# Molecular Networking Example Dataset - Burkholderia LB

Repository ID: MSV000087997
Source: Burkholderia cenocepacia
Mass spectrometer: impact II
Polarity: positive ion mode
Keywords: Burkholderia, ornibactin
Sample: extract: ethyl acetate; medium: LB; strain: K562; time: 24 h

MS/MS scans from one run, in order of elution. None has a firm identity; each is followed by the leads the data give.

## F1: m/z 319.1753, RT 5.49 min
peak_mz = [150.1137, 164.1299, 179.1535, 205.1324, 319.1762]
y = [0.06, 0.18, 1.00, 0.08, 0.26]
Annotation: Ranked ion formulas (unconfirmed): C16H23N4O3+, score 0.71. The first would be C16H22N4O3 as [M+H]+. Under C16H23N4O3+: peaks explained: 205.1324 C12H17N2O+, 179.1535 C11H19N2+. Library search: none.

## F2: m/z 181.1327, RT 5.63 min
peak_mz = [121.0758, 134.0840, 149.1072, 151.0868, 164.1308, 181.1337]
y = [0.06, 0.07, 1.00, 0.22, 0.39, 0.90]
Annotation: C10H17N2O+; most likely C10H16N2O as [M+H]+. No structure assigned. (p = 0.89).
Structure candidates for C10H16N2O [M+H]+, most likely first: 1-oxido-2,5-di(propan-2-yl)pyrazin-1-ium, CC(C)c1c[n+]([O-])c(C(C)C)cn1, p=0.36 | something else, p=0.64
Peak formulas, by exact mass: 181.1337 C10H17N2O+ (precursor) | 164.1308 C10H16N2+• | 151.0868 C8H11N2O+ (loss of C2H6) | 149.1072 C9H13N2+ (loss of CH4O) | 121.0758 C7H9N2+ (loss of C3H8O)

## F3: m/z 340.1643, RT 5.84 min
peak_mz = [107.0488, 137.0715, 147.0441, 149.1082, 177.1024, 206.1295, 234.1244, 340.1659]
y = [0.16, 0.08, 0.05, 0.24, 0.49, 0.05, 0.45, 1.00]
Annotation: Ion formula probably C19H22N3O3+. (p = 0.63).
Peak formulas, by exact mass: 340.1659 C19H22N3O3+ (precursor) | 177.1024 C10H13N2O+ | 147.0441 C9H7O2+ | 137.0715 C7H9N2O+ | 107.0488 C7H7O+

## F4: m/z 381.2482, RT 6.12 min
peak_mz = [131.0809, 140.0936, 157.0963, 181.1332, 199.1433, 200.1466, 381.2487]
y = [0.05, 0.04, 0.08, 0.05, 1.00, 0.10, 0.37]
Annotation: Ion formula probably C19H33N4O4+. (p = 0.66).
Peak formulas, by exact mass: 381.2487 C19H33N4O4+ (precursor) | 199.1433 C10H19N2O2+ | 181.1332 C10H17N2O+ | 157.0963 C7H13N2O2+ | 131.0809 C5H11N2O2+

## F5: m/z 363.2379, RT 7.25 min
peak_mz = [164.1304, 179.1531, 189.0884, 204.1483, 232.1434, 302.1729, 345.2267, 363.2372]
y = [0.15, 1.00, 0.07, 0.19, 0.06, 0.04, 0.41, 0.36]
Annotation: Ion formula probably C19H31N4O3+. (p = 0.66).
Peak formulas, by exact mass: 363.2372 C19H31N4O3+ (precursor) | 345.2267 C19H29N4O2+ (loss of H2O) | 232.1434 C13H18N3O+ | 204.1483 C12H18N3+ | 179.1531 C11H19N2+ | 164.1304 C10H16N2+•

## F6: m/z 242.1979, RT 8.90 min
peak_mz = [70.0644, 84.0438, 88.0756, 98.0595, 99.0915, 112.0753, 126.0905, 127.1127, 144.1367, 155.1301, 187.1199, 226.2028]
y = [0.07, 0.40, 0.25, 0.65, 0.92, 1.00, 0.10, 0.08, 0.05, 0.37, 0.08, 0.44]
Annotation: Fragments with one fitting formula: 99.0915 C5H11N2+. Ranked ion formulas (unconfirmed): C11H24N5O+, score 0.14. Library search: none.

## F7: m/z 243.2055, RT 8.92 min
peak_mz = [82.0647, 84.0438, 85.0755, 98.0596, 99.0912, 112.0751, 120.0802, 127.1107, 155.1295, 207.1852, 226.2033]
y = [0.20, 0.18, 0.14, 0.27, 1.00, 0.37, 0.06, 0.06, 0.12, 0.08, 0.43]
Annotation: Ion formula probably C13H27N2O2+. This scan alone may not settle the call. (p = 0.71).
Peak formulas, by exact mass: 207.1852 C13H23N2+ (loss of 2 H2O) | 127.1107 C8H15O+ | 120.0802 C8H10N+ | 112.0751 C6H10NO+ | 99.0912 C5H11N2+ | 98.0596 C5H8NO+ | 85.0755 C4H9N2+ | 84.0438 C4H6NO+ | 82.0647 C5H8N+

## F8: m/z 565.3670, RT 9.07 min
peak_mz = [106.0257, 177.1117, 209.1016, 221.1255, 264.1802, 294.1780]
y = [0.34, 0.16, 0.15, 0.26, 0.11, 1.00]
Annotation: Ion formula probably C26H50N6NaO6+. (p = 0.66).
Peak formulas, by exact mass: 106.0257 C4H5NNaO+
